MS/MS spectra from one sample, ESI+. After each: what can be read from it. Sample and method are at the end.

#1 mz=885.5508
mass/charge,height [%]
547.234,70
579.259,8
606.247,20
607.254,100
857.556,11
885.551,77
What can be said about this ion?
[M+H]+ of C55H72N4O6; a weak lead is Pheophytin-b, C=Cc1c(C)c2cc3nc(c4c5[nH]c(cc6nc(cc1[nH]2)C(C=O)=C6CC)c(C)c5C(=O)C4C(=O)OC)C(CCC(=O)OCC=C(C)CCCC(C)CCCC(C)CCCC(C)C)C3C or something close to it. Likely class: Tetrapyrroles and derivatives. It comes off at 7.9 min.
Fragment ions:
885.551 precursor
857.556 C54H73N4O5+ loss of CO
607.254 C35H35N4O6+
606.247 C35H34N4O6+•
579.259 C34H35N4O5+
547.234 C33H31N4O4+
Chance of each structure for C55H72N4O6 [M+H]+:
Pheophytin-b, C=Cc1c(C)c2cc3nc(c4c5[nH]c(cc6nc(cc1[nH]2)C(C=O)=C6CC)c(C)c5C(=O)C4C(=O)OC)C(CCC(=O)OCC=C(C)CCCC(C)CCCC(C)CCCC(C)C)C3C: 67%
not listed: 33%

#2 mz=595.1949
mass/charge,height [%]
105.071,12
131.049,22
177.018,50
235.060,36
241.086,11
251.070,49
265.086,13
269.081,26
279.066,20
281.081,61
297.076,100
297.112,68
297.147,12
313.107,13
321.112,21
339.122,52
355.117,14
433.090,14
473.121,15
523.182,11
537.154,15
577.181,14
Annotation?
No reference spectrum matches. Formula candidates: C35H31O9+ (96% of fragment height). The first would be C35H30O9 as [M+H]+. Assuming C35H31O9+: main product ions: 537.154 C32H25O8+, 473.121 C27H21O8+, 433.090 C24H17O8+, 355.117 C20H19O6+, 339.122 C20H19O5+, 321.112 C20H17O4+, 313.107 C18H17O5+, 297.147 C19H21O3+, 297.112 C18H17O4+, 297.076 C17H13O5+, 281.081 C17H13O4+, 279.066 C17H11O4+, 269.081 C16H13O4+, 265.086 C17H13O3+, 251.070 C16H11O3+, 241.086 C15H13O3+, 235.060 C12H11O5+, 177.018 C9H5O4+, 131.049 C9H7O+, 105.071 C8H9+. It comes off at 7.9 min.

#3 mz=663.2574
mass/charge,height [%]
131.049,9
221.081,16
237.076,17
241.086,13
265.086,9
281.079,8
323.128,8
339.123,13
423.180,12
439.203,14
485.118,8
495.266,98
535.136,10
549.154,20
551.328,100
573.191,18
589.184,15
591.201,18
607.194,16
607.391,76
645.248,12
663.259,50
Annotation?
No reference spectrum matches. No formula scored well. Precursor loses H2O to 645.248, C4H8 to 607.194. It comes off at 7.9 min.

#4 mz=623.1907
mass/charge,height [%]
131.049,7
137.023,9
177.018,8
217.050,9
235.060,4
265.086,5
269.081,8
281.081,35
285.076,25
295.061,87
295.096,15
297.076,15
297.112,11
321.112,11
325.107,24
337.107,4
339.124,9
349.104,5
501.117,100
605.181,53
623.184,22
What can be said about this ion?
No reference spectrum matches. Formula candidates: C36H31O10+ (97% of fragment height). The first would be C36H30O10 as [M+H]+. Assuming C36H31O10+: main product ions: 605.181 C36H29O9+, 501.117 C28H21O9+, 339.124 C20H19O5+, 337.107 C20H17O5+, 325.107 C19H17O5+, 321.112 C20H17O4+, 297.112 C18H17O4+, 297.076 C17H13O5+, 295.096 C18H15O4+, 295.061 C17H11O5+, 285.076 C16H13O5+, 281.081 C17H13O4+, 269.081 C16H13O4+, 265.086 C17H13O3+, 235.060 C12H11O5+, 217.050 C12H9O4+, 177.018 C9H5O4+, 137.023 C7H5O3+, 131.049 C9H7O+. Precursor loses H2O to 605.181. It comes off at 7.9 min.

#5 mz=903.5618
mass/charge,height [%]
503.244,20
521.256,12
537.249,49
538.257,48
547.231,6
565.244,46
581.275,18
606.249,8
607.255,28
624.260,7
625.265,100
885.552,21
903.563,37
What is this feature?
[M+H]+ of C55H74N4O7; a weak lead is C=Cc1c(C)c2cc3nc(c4c5nc(cc6[nH]c(cc1[nH]2)c(C)c6CC)C(C)=C5C(=O)OC4(O)C(=O)OC)C(CCC(=O)OCC=C(C)CCCC(C)CCCC(C)CCCC(C)C)C3C or something close to it. Likely class: Tetrapyrroles and derivatives. It comes off at 7.9 min.
Fragment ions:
903.563 precursor
885.552 C55H73N4O6+ loss of H2O
625.265 C35H37N4O7+
607.255 C35H35N4O6+
606.249 C37H36NO7+
581.275 C34H37N4O5+
565.244 C33H33N4O5+
537.249 C32H33N4O4+
Chance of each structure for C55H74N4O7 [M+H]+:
C=Cc1c(C)c2cc3nc(c4c5nc(cc6[nH]c(cc1[nH]2)c(C)c6CC)C(C)=C5C(=O)OC4(O)C(=O)OC)C(CCC(=O)OCC=C(C)CCCC(C)CCCC(C)CCCC(C)C)C3C: 63%
not listed: 37%

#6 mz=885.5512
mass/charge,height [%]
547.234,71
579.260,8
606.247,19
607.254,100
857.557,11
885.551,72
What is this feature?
[M+H]+ of C55H72N4O6; a weak lead is Pheophytin-b, C=Cc1c(C)c2cc3nc(c4c5[nH]c(cc6nc(cc1[nH]2)C(C=O)=C6CC)c(C)c5C(=O)C4C(=O)OC)C(CCC(=O)OCC=C(C)CCCC(C)CCCC(C)CCCC(C)C)C3C or something close to it. Likely class: Tetrapyrroles and derivatives. It comes off at 7.9 min.
Fragment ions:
885.551 precursor
857.557 C54H73N4O5+ loss of CO
607.254 C35H35N4O6+
606.247 C35H34N4O6+•
579.260 C34H35N4O5+
547.234 C33H31N4O4+
Chance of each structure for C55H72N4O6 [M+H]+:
Pheophytin-b, C=Cc1c(C)c2cc3nc(c4c5[nH]c(cc6nc(cc1[nH]2)C(C=O)=C6CC)c(C)c5C(=O)C4C(=O)OC)C(CCC(=O)OCC=C(C)CCCC(C)CCCC(C)CCCC(C)C)C3C: 67%
not listed: 33%

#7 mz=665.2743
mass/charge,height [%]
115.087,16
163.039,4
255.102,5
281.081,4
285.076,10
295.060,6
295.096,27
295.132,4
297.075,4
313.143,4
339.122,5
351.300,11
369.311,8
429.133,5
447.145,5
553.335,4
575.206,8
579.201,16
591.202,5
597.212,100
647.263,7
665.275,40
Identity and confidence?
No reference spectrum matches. Formula candidates: C28H45N2O16+ (97% of fragment height); C32H45N2O11S+ (97% of fragment height). Precursor loses C5H8 to 597.212. Low-mass fragments fit 115.087 C5H11N2O+. It comes off at 7.9 min.

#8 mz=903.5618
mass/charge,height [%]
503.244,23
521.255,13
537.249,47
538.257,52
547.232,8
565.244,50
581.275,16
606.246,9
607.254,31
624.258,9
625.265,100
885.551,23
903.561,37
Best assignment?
[M+H]+ of C55H74N4O7; a weak lead is C=Cc1c(C)c2cc3nc(c4c5nc(cc6[nH]c(cc1[nH]2)c(C)c6CC)C(C)=C5C(=O)OC4(O)C(=O)OC)C(CCC(=O)OCC=C(C)CCCC(C)CCCC(C)CCCC(C)C)C3C or something close to it. Likely class: Tetrapyrroles and derivatives. It comes off at 7.9 min.
Fragment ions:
903.561 precursor
885.551 C55H73N4O6+ loss of H2O
625.265 C35H37N4O7+
607.254 C35H35N4O6+
606.246 C37H36NO7+
581.275 C34H37N4O5+
565.244 C33H33N4O5+
547.232 C33H31N4O4+
537.249 C32H33N4O4+
Chance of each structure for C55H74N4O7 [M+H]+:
C=Cc1c(C)c2cc3nc(c4c5nc(cc6[nH]c(cc1[nH]2)c(C)c6CC)C(C)=C5C(=O)OC4(O)C(=O)OC)C(CCC(=O)OCC=C(C)CCCC(C)CCCC(C)CCCC(C)C)C3C: 63%
not listed: 37%

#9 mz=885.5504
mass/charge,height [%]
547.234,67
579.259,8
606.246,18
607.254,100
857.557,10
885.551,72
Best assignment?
[M+H]+ of C55H72N4O6; a weak lead is Pheophytin-b, C=Cc1c(C)c2cc3nc(c4c5[nH]c(cc6nc(cc1[nH]2)C(C=O)=C6CC)c(C)c5C(=O)C4C(=O)OC)C(CCC(=O)OCC=C(C)CCCC(C)CCCC(C)CCCC(C)C)C3C or something close to it. Likely class: Tetrapyrroles and derivatives. It comes off at 7.9 min.
Fragment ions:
885.551 precursor
857.557 C54H73N4O5+ loss of CO
607.254 C35H35N4O6+
606.246 C35H34N4O6+•
579.259 C34H35N4O5+
547.234 C33H31N4O4+
Chance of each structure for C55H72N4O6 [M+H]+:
Pheophytin-b, C=Cc1c(C)c2cc3nc(c4c5[nH]c(cc6nc(cc1[nH]2)C(C=O)=C6CC)c(C)c5C(=O)C4C(=O)OC)C(CCC(=O)OCC=C(C)CCCC(C)CCCC(C)CCCC(C)C)C3C: 67%
not listed: 33%

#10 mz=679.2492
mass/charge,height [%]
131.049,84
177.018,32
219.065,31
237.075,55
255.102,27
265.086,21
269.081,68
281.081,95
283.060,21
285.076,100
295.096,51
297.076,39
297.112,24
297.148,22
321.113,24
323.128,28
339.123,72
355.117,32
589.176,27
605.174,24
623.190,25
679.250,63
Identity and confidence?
C32H45ClNaO12+; most likely C32H45ClO12 as [M+Na]+. No structure assigned. This scan alone may not settle the call. It comes off at 7.9 min.
Fragment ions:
679.250 precursor
623.190 C28H37ClNaO12+ loss of C4H8
605.174 C28H35ClNaO11+ loss of C4H10O
321.113 C20H17O4+
295.096 C18H15O4+
285.076 C16H13O5+
281.081 C17H13O4+
269.081 C16H13O4+
265.086 C17H13O3+
255.102 C16H15O3+
237.075 C12H13O5+
219.065 C12H11O4+
177.018 C9H5O4+
131.049 C9H7O+

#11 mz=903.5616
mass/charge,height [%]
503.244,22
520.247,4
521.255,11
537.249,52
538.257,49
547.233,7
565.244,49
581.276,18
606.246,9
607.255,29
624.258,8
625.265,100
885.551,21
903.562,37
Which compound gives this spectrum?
[M+H]+ of C55H74N4O7; a weak lead is C=Cc1c(C)c2cc3nc(c4c5nc(cc6[nH]c(cc1[nH]2)c(C)c6CC)C(C)=C5C(=O)OC4(O)C(=O)OC)C(CCC(=O)OCC=C(C)CCCC(C)CCCC(C)CCCC(C)C)C3C or something close to it. Likely class: Tetrapyrroles and derivatives. It comes off at 7.9 min.
Fragment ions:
903.562 precursor
885.551 C55H73N4O6+ loss of H2O
625.265 C35H37N4O7+
607.255 C35H35N4O6+
606.246 C37H36NO7+
581.276 C34H37N4O5+
565.244 C33H33N4O5+
547.233 C33H31N4O4+
537.249 C32H33N4O4+
Chance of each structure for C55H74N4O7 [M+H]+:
C=Cc1c(C)c2cc3nc(c4c5nc(cc6[nH]c(cc1[nH]2)c(C)c6CC)C(C)=C5C(=O)OC4(O)C(=O)OC)C(CCC(=O)OCC=C(C)CCCC(C)CCCC(C)CCCC(C)C)C3C: 63%
not listed: 37%

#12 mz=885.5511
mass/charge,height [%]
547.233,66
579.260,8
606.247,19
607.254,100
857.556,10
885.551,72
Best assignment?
[M+H]+ of C55H72N4O6; a weak lead is Pheophytin-b, C=Cc1c(C)c2cc3nc(c4c5[nH]c(cc6nc(cc1[nH]2)C(C=O)=C6CC)c(C)c5C(=O)C4C(=O)OC)C(CCC(=O)OCC=C(C)CCCC(C)CCCC(C)CCCC(C)C)C3C or something close to it. Likely class: Tetrapyrroles and derivatives. It comes off at 7.9 min.
Fragment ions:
885.551 precursor
857.556 C54H73N4O5+ loss of CO
607.254 C35H35N4O6+
606.247 C35H34N4O6+•
579.260 C34H35N4O5+
547.233 C33H31N4O4+
Chance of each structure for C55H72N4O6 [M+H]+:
Pheophytin-b, C=Cc1c(C)c2cc3nc(c4c5[nH]c(cc6nc(cc1[nH]2)C(C=O)=C6CC)c(C)c5C(=O)C4C(=O)OC)C(CCC(=O)OCC=C(C)CCCC(C)CCCC(C)CCCC(C)C)C3C: 67%
not listed: 33%

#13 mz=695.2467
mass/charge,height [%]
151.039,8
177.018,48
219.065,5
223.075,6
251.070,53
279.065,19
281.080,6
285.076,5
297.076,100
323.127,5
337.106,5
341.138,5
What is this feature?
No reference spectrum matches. Formula candidates: C40H39O11+ (100% of fragment height). It comes off at 7.9 min.

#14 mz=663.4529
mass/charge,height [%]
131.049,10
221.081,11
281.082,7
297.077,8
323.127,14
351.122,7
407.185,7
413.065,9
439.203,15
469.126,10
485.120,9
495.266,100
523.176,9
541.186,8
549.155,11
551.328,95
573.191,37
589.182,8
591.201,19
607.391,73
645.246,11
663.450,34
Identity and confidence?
[M+H]+ of C42H63O4P; a weak lead is Tris(2,4-di-tert-butylphenyl)phosphate, CC(C)(C)c1ccc(OP(=O)(Oc2ccc(C(C)(C)C)cc2C(C)(C)C)Oc2ccc(C(C)(C)C)cc2C(C)(C)C)c(C(C)(C)C)c1 or something close to it. Likely class: Organic phosphoric acids and derivatives. It comes off at 7.9 min.
Fragment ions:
663.450 precursor
607.391 C38H56O4P+ loss of C4H8
551.328 C34H48O4P+
495.266 C30H40O4P+
439.203 C26H32O4P+
131.049 C9H7O+
Chance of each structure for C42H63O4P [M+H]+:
Tris(2,4-di-tert-butylphenyl)phosphate, CC(C)(C)c1ccc(OP(=O)(Oc2ccc(C(C)(C)C)cc2C(C)(C)C)Oc2ccc(C(C)(C)C)cc2C(C)(C)C)c(C(C)(C)C)c1: 43%
not listed: 57%

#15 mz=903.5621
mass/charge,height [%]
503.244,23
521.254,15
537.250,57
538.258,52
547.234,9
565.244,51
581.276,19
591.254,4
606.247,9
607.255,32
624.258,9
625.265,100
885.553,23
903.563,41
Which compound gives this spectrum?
[M+H]+ of C55H74N4O7; a weak lead is C=Cc1c(C)c2cc3nc(c4c5nc(cc6[nH]c(cc1[nH]2)c(C)c6CC)C(C)=C5C(=O)OC4(O)C(=O)OC)C(CCC(=O)OCC=C(C)CCCC(C)CCCC(C)CCCC(C)C)C3C or something close to it. Likely class: Tetrapyrroles and derivatives. It comes off at 7.9 min.
Fragment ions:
903.563 precursor
885.553 C55H73N4O6+ loss of H2O
625.265 C35H37N4O7+
607.255 C35H35N4O6+
606.247 C37H36NO7+
581.276 C34H37N4O5+
565.244 C33H33N4O5+
547.234 C33H31N4O4+
537.250 C32H33N4O4+
Chance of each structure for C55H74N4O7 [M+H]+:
C=Cc1c(C)c2cc3nc(c4c5nc(cc6[nH]c(cc1[nH]2)c(C)c6CC)C(C)=C5C(=O)OC4(O)C(=O)OC)C(CCC(=O)OCC=C(C)CCCC(C)CCCC(C)CCCC(C)C)C3C: 63%
not listed: 37%

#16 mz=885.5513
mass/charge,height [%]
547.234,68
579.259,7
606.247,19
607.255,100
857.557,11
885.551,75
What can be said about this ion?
[M+H]+ of C55H72N4O6; a weak lead is Pheophytin-b, C=Cc1c(C)c2cc3nc(c4c5[nH]c(cc6nc(cc1[nH]2)C(C=O)=C6CC)c(C)c5C(=O)C4C(=O)OC)C(CCC(=O)OCC=C(C)CCCC(C)CCCC(C)CCCC(C)C)C3C or something close to it. Likely class: Tetrapyrroles and derivatives. It comes off at 7.9 min.
Fragment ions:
885.551 precursor
857.557 C54H73N4O5+ loss of CO
607.255 C35H35N4O6+
606.247 C35H34N4O6+•
579.259 C34H35N4O5+
547.234 C33H31N4O4+
Chance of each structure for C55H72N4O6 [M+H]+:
Pheophytin-b, C=Cc1c(C)c2cc3nc(c4c5[nH]c(cc6nc(cc1[nH]2)C(C=O)=C6CC)c(C)c5C(=O)C4C(=O)OC)C(CCC(=O)OCC=C(C)CCCC(C)CCCC(C)CCCC(C)C)C3C: 67%
not listed: 33%

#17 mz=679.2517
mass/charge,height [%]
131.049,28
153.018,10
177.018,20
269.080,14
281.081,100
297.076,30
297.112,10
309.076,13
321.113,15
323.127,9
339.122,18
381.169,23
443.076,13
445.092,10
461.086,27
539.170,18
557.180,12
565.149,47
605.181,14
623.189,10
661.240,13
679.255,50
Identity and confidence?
Ion formula probably C40H39O10+. It comes off at 7.9 min.
Fragment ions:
679.255 precursor
661.240 C40H37O9+ loss of H2O
623.189 C36H31O10+ loss of C4H8
605.181 C36H29O9+ loss of C4H10O
565.149 C33H25O9+
557.180 C32H29O9+
539.170 C32H27O8+
461.086 C25H17O9+
445.092 C25H17O8+
443.076 C25H15O8+
381.169 C23H25O5+
339.122 C20H19O5+
323.127 C20H19O4+
321.113 C20H17O4+
309.076 C18H13O5+
297.112 C18H17O4+
297.076 C17H13O5+
281.081 C17H13O4+
269.080 C16H13O4+
177.018 C9H5O4+
153.018 C7H5O4+
131.049 C9H7O+

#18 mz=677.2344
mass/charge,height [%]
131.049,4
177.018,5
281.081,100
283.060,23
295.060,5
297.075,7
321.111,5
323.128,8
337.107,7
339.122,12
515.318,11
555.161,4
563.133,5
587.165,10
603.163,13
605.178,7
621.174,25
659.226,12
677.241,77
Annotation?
Ion formula probably C32H43ClNaO12+. This scan alone may not settle the call. It comes off at 7.9 min.
Fragment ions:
677.241 precursor
659.226 C32H41ClNaO11+ loss of H2O
621.174 C28H35ClNaO12+ loss of C4H8
603.163 C28H33ClNaO11+ loss of C4H10O
295.060 C17H11O5+
283.060 C16H11O5+
281.081 C17H13O4+
177.018 C9H5O4+
131.049 C9H7O+

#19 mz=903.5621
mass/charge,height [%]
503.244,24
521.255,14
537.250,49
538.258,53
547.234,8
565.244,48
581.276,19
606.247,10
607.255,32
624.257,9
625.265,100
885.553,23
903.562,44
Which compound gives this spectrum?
[M+H]+ of C55H74N4O7; a weak lead is C=Cc1c(C)c2cc3nc(c4c5nc(cc6[nH]c(cc1[nH]2)c(C)c6CC)C(C)=C5C(=O)OC4(O)C(=O)OC)C(CCC(=O)OCC=C(C)CCCC(C)CCCC(C)CCCC(C)C)C3C or something close to it. Likely class: Tetrapyrroles and derivatives. It comes off at 8.0 min.
Fragment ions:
903.562 precursor
885.553 C55H73N4O6+ loss of H2O
625.265 C35H37N4O7+
607.255 C35H35N4O6+
606.247 C37H36NO7+
581.276 C34H37N4O5+
565.244 C33H33N4O5+
547.234 C33H31N4O4+
537.250 C32H33N4O4+
Chance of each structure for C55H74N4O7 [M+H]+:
C=Cc1c(C)c2cc3nc(c4c5nc(cc6[nH]c(cc1[nH]2)c(C)c6CC)C(C)=C5C(=O)OC4(O)C(=O)OC)C(CCC(=O)OCC=C(C)CCCC(C)CCCC(C)CCCC(C)C)C3C: 63%
not listed: 37%

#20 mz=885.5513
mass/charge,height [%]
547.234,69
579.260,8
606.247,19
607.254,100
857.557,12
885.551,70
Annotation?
[M+H]+ of C55H72N4O6; a weak lead is Pheophytin-b, C=Cc1c(C)c2cc3nc(c4c5[nH]c(cc6nc(cc1[nH]2)C(C=O)=C6CC)c(C)c5C(=O)C4C(=O)OC)C(CCC(=O)OCC=C(C)CCCC(C)CCCC(C)CCCC(C)C)C3C or something close to it. Likely class: Tetrapyrroles and derivatives. It comes off at 8.0 min.
Fragment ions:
885.551 precursor
857.557 C54H73N4O5+ loss of CO
607.254 C35H35N4O6+
606.247 C35H34N4O6+•
579.260 C34H35N4O5+
547.234 C33H31N4O4+
Chance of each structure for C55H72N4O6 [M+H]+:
Pheophytin-b, C=Cc1c(C)c2cc3nc(c4c5[nH]c(cc6nc(cc1[nH]2)C(C=O)=C6CC)c(C)c5C(=O)C4C(=O)OC)C(CCC(=O)OCC=C(C)CCCC(C)CCCC(C)CCCC(C)C)C3C: 67%
not listed: 33%

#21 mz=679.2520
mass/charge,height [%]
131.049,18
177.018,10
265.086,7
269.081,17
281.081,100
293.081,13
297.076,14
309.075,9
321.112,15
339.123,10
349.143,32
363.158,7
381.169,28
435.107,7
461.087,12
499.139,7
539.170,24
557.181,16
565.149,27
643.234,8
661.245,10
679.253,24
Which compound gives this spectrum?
Ion formula probably C40H39O10+. It comes off at 8.0 min.
Fragment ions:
679.253 precursor
661.245 C40H37O9+ loss of H2O
643.234 C40H35O8+ loss of 2 H2O
565.149 C33H25O9+
557.181 C32H29O9+
539.170 C32H27O8+
499.139 C29H23O8+
461.087 C25H17O9+
435.107 C24H19O8+
381.169 C23H25O5+
363.158 C23H23O4+
349.143 C22H21O4+
339.123 C20H19O5+
321.112 C20H17O4+
309.075 C18H13O5+
297.076 C17H13O5+
293.081 C18H13O4+
281.081 C17H13O4+
269.081 C16H13O4+
265.086 C17H13O3+
177.018 C9H5O4+
131.049 C9H7O+

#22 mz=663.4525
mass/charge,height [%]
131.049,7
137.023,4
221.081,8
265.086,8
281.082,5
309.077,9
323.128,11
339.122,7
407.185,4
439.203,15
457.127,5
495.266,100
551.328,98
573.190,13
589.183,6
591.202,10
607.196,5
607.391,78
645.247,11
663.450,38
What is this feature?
Likely Tris(2,4-di-tert-butylphenyl)phosphate, CC(C)(C)c1ccc(OP(=O)(Oc2ccc(C(C)(C)C)cc2C(C)(C)C)Oc2ccc(C(C)(C)C)cc2C(C)(C)C)c(C(C)(C)C)c1 (C42H63O4P, [M+H]+). Likely class: Organic phosphoric acids and derivatives. It comes off at 8.0 min.
Fragment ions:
663.450 precursor
607.391 C38H56O4P+ loss of C4H8
551.328 C34H48O4P+
495.266 C30H40O4P+
439.203 C26H32O4P+
131.049 C9H7O+
Chance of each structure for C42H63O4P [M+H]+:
Tris(2,4-di-tert-butylphenyl)phosphate, CC(C)(C)c1ccc(OP(=O)(Oc2ccc(C(C)(C)C)cc2C(C)(C)C)Oc2ccc(C(C)(C)C)cc2C(C)(C)C)c(C(C)(C)C)c1: 89%
not listed: 11%

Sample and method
Sample origin: Glycyrrhiza lepidota
Acquired on: Orbitrap Fusion
Setting: botanical garden, adult live plants
Dataset: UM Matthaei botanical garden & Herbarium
